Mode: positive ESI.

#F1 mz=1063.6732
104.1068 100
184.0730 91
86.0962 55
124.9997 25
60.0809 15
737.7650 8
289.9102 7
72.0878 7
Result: Low-mass fragments fit 104.1068 C5H14NO+, 86.0962 C5H12N+, 60.0809 C3H10N+. No formula scored well. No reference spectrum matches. RT 447 s.

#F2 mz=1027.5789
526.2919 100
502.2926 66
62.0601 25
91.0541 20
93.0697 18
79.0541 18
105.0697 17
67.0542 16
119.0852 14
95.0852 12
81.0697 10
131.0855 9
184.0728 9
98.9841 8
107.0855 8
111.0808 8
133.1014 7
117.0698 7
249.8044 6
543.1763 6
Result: Low-mass fragments fit 133.1014 C10H13+, 131.0855 C10H11+, 119.0852 C9H11+, 117.0698 C9H9+, 107.0855 C8H11+, 105.0697 C8H9+, 95.0852 C7H11+, 93.0697 C7H9+, 91.0541 C7H7+, 81.0697 C6H9+, 79.0541 C6H7+, 67.0542 C5H7+, 62.0601 C2H8NO+. No formula scored well. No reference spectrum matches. RT 441 s.

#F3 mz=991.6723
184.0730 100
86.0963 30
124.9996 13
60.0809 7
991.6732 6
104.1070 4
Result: Tentative composition C48H101N2O14P2+. Estimated probability 0.73. RT 447 s.
Peak formulas, by exact mass: m/z 60.0809 C3H10N+ | m/z 86.0963 C5H12N+ | m/z 124.9996 C2H6O4P+ | m/z 184.0730 C5H15NO4P+ | m/z 991.6732 precursor

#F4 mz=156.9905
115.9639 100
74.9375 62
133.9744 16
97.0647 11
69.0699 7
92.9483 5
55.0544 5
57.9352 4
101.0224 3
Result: Reads as inorganic or metal-containing ion. Estimated probability 0.80. RT 444 s.

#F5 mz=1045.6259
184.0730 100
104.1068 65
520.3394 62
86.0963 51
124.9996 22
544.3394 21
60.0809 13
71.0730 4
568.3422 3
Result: Low-mass fragments fit 104.1068 C5H14NO+, 86.0963 C5H12N+, 60.0809 C3H10N+. No formula scored well. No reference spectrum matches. RT 441 s.

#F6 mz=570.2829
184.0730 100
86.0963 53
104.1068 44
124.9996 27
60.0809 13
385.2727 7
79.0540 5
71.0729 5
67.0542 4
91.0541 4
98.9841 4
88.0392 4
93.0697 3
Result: Tentatively the lipid LPS 22:6 (C28H44NO9P, [M+H]+). This scan alone may not settle the call. Estimated probability 0.58. RT 445 s.
Peak formulas, by exact mass: m/z 60.0809 C3H10N+ | m/z 67.0542 C5H7+ | m/z 79.0540 C6H7+ | m/z 86.0963 C5H12N+ | m/z 91.0541 C7H7+ | m/z 104.1068 C5H14NO+ | m/z 124.9996 C2H6O4P+ | m/z 184.0730 C5H15NO4P+ | m/z 385.2727 C25H37O3+ loss of C3H8NO6P

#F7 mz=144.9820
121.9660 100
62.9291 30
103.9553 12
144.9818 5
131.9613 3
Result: Reads as inorganic or metal-containing ion. Estimated probability 0.80. RT 446 s.

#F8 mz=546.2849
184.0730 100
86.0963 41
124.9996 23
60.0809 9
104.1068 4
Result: Low-mass fragments fit 86.0963 C5H12N+, 60.0809 C3H10N+. No formula scored well. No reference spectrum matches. RT 447 s.

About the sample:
Organism: Mus musculus
Acquired on: Q Exactive
Study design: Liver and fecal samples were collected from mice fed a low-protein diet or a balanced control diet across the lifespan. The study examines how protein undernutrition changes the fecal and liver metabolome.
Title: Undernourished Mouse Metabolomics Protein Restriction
